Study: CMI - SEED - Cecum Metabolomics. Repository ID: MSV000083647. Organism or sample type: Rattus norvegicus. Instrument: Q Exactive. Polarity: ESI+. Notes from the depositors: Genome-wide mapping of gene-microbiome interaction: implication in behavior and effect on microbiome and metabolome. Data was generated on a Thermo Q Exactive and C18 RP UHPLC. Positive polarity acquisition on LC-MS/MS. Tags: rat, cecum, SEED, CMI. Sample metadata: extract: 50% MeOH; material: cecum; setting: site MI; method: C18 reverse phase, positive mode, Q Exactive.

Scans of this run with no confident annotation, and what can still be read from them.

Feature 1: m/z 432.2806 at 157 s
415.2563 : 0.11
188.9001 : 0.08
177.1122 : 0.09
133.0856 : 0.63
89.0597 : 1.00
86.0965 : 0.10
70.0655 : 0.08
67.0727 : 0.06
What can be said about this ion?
Likely Nonaethylene glycol, OCCOCCOCCOCCOCCOCCOCCOCCOCCO (C18H38O10, [M+NH4]+). Likely class: Organooxygen compounds. (p = 0.86).
Assigned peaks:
- 177.1122 = C8H17O4+
- 133.0856 = C6H13O3+
- 89.0597 = C4H9O2+
Ranked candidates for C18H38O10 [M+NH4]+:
- Nonaethylene glycol, OCCOCCOCCOCCOCCOCCOCCOCCOCCO (86%)
- not listed (14%)

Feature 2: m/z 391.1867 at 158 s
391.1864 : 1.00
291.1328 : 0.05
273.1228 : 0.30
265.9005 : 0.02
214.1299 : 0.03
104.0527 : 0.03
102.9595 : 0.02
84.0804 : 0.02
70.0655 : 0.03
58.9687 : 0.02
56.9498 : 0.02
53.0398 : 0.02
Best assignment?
Tentative composition C20H27N2O6+. (p = 0.63).
Assigned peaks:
- 391.1864 = C20H27N2O6+ (precursor)
- 291.1328 = C15H19N2O4+
- 273.1228 = C15H17N2O3+
- 84.0804 = C5H10N+
- 70.0655 = C4H8N+

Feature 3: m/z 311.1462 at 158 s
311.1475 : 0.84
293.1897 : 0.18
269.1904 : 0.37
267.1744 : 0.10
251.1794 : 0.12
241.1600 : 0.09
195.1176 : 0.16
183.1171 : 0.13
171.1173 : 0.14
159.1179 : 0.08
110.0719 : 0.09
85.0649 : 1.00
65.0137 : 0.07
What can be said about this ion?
Low-mass fragments fit 171.1173 C13H15+, 85.0649 C5H9O+.

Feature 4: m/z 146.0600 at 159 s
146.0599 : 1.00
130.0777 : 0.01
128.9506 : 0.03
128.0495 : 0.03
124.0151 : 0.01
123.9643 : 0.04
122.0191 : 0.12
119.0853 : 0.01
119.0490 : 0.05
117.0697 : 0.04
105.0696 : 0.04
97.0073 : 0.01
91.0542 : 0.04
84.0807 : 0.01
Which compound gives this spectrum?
Composition C9H8NO+; not identified further.

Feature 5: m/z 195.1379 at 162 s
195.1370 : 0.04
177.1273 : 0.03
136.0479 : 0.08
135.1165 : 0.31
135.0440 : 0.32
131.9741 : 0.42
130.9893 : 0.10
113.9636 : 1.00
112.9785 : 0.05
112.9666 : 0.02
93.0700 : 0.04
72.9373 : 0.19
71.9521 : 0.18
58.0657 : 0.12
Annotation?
Ion C12H19O2+, likely [M+H]+ of C12H18O2; structure open. Some main peaks are unassigned, so the spectrum may be mixed.

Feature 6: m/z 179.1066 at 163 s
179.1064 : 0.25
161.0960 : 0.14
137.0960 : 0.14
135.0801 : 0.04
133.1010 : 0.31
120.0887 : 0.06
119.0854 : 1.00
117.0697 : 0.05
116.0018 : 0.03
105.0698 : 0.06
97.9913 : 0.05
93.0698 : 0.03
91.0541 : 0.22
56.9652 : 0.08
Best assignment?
Ion C11H15O2+, likely [M+H]+ of C11H14O2; structure open. (p = 0.78).
Assigned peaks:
- 179.1064 = C11H15O2+ (precursor)
- 161.0960 = C11H13O+
- 137.0960 = C9H13O+
- 133.1010 = C10H13+
- 119.0854 = C9H11+
- 117.0697 = C9H9+
- 105.0698 = C8H9+
- 91.0541 = C7H7+

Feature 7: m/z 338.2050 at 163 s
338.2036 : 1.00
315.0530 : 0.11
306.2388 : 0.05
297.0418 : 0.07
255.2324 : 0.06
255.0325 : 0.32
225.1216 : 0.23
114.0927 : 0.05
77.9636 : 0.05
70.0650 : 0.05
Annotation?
Composition C15H29N3NaO4+; not identified further. This scan alone may not settle the call.

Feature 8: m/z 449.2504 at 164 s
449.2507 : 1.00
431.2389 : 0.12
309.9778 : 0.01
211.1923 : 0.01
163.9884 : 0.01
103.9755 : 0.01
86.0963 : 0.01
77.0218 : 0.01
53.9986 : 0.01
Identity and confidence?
Composition C23H38NaO7+; not identified further. This scan alone may not settle the call. (p = 0.92).
Assigned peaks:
- 449.2507 = C23H38NaO7+ (precursor)
- 431.2389 = C23H36NaO6+

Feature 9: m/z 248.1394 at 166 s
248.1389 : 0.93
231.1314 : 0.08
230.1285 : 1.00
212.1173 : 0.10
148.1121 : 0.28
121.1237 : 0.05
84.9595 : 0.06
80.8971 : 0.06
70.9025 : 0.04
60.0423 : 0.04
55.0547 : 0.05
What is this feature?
Ion C13H18N3O2+, likely [M+H]+ of C13H17N3O2; structure open. (p = 0.71).
Assigned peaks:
- 248.1389 = C13H18N3O2+ (precursor)
- 230.1285 = C13H16N3O+
- 212.1173 = C13H14N3+
- 148.1121 = C10H14N+
- 55.0547 = C4H7+
Ranked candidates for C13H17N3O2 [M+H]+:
- OC12ONC(c3ccccn3)C1N1CCC2CC1 (6%)
- 5-[(3-cyano-4,6-dimethyl-2-pyridinyl)amino]pentanoic acid, Cc1cc(C)c(C#N)c(NCCCCC(=O)O)n1 (4%)
- not listed (90%)

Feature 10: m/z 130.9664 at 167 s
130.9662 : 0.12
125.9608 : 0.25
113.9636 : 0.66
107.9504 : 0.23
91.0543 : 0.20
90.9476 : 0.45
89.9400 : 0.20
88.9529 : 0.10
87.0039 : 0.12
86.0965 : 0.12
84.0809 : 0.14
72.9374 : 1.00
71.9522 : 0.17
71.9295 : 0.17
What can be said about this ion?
Reads as inorganic or metal-containing ion. (p = 0.80)

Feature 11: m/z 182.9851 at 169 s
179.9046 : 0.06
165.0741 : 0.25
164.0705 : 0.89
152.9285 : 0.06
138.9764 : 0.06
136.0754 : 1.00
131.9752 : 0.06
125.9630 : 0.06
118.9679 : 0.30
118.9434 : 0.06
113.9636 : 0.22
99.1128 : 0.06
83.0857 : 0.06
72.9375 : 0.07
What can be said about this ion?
Reads as inorganic or metal-containing ion. This scan alone may not settle the call. (p = 0.78)

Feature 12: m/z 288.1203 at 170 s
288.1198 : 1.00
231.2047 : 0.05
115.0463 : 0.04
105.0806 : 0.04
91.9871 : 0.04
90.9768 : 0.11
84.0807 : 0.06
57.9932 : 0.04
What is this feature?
Composition C14H19NNaO4+; not identified further. This ion alone may not settle the call.

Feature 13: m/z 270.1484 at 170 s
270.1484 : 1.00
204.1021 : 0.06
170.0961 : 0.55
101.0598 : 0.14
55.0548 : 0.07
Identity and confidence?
Ion C17H20NO2+, likely [M]+ of C17H20NO2; structure open. (p = 0.79).
Assigned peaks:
- 270.1484 = C17H20NO2+ (precursor)
- 204.1021 = C12H14NO2+
- 170.0961 = C12H12N+
- 101.0598 = C5H9O2+
- 55.0548 = C4H7+
Ranked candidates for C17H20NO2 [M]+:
- O=C(O)CCCC[n+]1ccc(Cc2ccccc2)cc1 (in silico) (9%)
- O=C(O)CCCC[n+]1cccc(Cc2ccccc2)c1 (in silico) (8%)
- not listed (83%)

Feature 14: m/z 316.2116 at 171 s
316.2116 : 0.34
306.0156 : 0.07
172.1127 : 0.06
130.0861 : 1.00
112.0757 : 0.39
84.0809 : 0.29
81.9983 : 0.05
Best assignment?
Ion C16H30NO5+, likely [M+H]+ of C16H29NO5; structure open. (p = 0.72).
Assigned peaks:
- 316.2116 = C16H30NO5+ (precursor)
- 172.1127 = C12H14N+
- 130.0861 = C6H12NO2+
- 112.0757 = C6H10NO+
- 84.0809 = C5H10N+

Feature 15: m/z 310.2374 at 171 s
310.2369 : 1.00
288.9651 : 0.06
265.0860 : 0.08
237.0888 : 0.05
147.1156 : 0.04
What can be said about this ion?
Tentative composition C18H32NO3+. This scan alone may not settle the call.

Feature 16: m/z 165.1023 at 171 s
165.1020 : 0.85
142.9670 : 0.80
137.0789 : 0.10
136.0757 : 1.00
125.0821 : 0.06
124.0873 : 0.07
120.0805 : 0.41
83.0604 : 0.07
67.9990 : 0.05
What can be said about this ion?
Tentative composition C9H13N2O+. (p = 0.87).
Assigned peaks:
- 165.1020 = C9H13N2O+ (precursor)
- 136.0757 = C8H10NO+
- 120.0805 = C8H10N+
- 83.0604 = C4H7N2+
Ranked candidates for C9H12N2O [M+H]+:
- NC(=O)C(N)Cc1ccccc1 (38%)
- Kynuramine, NCCC(=O)c1ccccc1N (5%)
- not listed (57%)

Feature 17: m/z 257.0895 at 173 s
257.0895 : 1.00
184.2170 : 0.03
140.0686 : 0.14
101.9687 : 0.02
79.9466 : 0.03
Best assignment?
Tentative composition C12H14N2NaO3+.

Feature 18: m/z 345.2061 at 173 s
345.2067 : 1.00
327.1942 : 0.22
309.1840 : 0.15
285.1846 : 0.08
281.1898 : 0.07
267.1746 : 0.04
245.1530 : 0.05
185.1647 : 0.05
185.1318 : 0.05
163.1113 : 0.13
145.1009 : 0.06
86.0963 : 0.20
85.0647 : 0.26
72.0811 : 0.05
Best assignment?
Neutral losses: C2H4O2 to 285.1846, CH2O2 + H2O to 281.1898. Low-mass fragments fit 163.1113 C11H15O+, 145.1009 C11H13+, 86.0963 C5H12N+, 85.0647 C5H9O+, 72.0811 C4H10N+.

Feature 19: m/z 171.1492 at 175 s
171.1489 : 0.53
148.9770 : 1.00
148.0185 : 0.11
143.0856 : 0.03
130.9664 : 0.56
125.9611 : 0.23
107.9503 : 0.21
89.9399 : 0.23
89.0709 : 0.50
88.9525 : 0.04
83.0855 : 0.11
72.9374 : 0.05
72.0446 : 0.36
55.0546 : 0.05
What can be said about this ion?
Tentative composition C9H19N2O+. Some main peaks are unassigned, so the spectrum may be mixed.

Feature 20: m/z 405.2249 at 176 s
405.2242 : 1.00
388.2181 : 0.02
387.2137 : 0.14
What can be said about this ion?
Ion C21H34NaO6+, likely [M+Na]+ of C21H34O6; structure open. (p = 0.98).
Assigned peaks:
- 405.2242 = C21H34NaO6+ (precursor)
- 387.2137 = C21H32NaO5+
Ranked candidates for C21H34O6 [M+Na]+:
- Sarcostin, CC(O)C1(O)CCC2(O)C3(O)CC=C4CC(O)CCC4(C)C3CC(O)C12C (16%)
- CC(O)C1(O)CCC2(O)C3CC=C4CC(O)CCC4(C)C3C(O)C2(O)C1C (3%)
- not listed (81%)

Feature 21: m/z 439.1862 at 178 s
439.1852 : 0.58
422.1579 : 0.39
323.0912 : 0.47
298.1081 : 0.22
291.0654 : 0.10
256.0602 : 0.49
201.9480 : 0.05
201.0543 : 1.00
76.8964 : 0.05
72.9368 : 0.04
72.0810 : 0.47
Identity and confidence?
Ion C24H27N2O6+, likely [M+H]+ of C24H26N2O6; structure open. (p = 0.85).
Assigned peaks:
- 439.1852 = C24H27N2O6+ (precursor)
- 422.1579 = C24H24NO6+
- 323.0912 = C19H15O5+
- 298.1081 = C17H16NO4+
- 291.0654 = C18H11O4+
- 256.0602 = C14H10NO4+
- 201.0543 = C12H9O3+
- 72.0810 = C4H10N+

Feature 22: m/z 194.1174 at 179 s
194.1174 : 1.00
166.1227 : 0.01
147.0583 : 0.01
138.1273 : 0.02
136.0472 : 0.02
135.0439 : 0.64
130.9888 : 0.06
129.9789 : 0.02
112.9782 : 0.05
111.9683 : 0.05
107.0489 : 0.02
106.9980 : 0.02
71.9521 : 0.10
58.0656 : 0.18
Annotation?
Ion C11H16NO2+, likely [M]+ of C11H16NO2; structure open. (p = 0.80).
Assigned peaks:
- 194.1174 = C11H16NO2+ (precursor)
- 135.0439 = C8H7O2+
- 58.0656 = C3H8N+
Ranked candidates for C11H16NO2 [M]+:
- (4-carboxyphenyl)methyl-trimethylazanium, C[N+](C)(C)Cc1ccc(C(=O)O)cc1 (48%)
- (3-carboxyphenyl)methyl-trimethylazanium, C[N+](C)(C)Cc1cccc(C(=O)O)c1 (3%)
- not listed (49%)

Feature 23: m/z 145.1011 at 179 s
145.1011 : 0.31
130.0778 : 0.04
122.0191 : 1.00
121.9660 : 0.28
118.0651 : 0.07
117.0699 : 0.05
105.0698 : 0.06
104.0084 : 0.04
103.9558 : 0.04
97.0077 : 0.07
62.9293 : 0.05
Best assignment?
Composition C11H13+; not identified further. This scan alone may not settle the call. Some main peaks are unassigned, so the spectrum may be mixed.

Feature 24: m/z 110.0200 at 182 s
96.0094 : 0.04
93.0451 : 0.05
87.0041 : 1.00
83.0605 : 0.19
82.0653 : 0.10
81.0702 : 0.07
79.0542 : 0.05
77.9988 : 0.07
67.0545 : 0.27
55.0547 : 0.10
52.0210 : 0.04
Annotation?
Likely magnesium adduct ion: MgC2H4N3O+. This scan alone may not settle the call. (p = 0.90)

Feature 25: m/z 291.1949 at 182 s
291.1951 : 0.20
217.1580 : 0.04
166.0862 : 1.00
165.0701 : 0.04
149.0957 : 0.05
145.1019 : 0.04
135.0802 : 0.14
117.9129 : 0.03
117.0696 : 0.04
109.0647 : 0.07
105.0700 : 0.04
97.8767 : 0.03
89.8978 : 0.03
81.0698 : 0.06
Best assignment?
Tentative composition C18H27O3+. Some main peaks are unassigned, so the spectrum may be mixed.

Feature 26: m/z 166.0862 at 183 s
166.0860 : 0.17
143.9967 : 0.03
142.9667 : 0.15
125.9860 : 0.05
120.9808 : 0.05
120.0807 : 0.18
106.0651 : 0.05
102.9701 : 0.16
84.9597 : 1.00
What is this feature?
Composition C9H12NO2+; not identified further. Some main peaks are unassigned, so the spectrum may be mixed.

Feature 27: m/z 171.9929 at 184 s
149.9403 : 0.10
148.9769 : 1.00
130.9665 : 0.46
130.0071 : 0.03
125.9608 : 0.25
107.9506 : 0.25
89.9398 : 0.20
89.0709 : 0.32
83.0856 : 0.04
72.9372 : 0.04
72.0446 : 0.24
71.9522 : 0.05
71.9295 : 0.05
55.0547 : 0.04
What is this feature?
Reads as inorganic or metal-containing ion. (p = 0.80)

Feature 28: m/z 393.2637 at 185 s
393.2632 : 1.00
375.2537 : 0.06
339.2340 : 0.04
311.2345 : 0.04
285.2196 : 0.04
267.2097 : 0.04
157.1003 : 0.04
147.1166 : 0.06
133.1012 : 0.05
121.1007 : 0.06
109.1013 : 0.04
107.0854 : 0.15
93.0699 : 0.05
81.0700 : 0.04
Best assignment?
Composition C23H37O5+; not identified further. This scan alone may not settle the call. (p = 0.90).
Assigned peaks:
- 393.2632 = C23H37O5+ (precursor)
- 375.2537 = C23H35O4+
- 267.2097 = C20H27+
- 157.1003 = C12H13+
- 147.1166 = C11H15+
- 133.1012 = C10H13+
- 121.1007 = C9H13+
- 109.1013 = C8H13+
- 107.0854 = C8H11+
- 93.0699 = C7H9+
- 81.0700 = C6H9+

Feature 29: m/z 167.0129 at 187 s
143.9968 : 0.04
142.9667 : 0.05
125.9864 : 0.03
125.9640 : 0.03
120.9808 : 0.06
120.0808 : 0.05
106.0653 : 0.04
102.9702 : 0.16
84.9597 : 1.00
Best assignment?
Reads as inorganic or metal-containing ion. (p = 0.80)
